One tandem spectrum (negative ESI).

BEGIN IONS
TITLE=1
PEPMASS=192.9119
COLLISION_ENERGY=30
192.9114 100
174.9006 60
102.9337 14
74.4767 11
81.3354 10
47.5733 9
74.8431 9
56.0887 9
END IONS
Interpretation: Reads as inorganic or metal-containing ion. A better scan would help confirm this. RT 4.0 min.

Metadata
Acquired on: Thermo Orbitrap Exploris 120
Preparation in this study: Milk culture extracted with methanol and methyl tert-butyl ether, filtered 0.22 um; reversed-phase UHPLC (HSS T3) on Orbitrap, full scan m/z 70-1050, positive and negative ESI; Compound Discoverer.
Sample metadata: group: thermophile; treatment: thermophilic isolate inoculated, 55 C for 48 hours; method: negative ion mode; strain: isolate CR2; material: sterilized milk culture
Title: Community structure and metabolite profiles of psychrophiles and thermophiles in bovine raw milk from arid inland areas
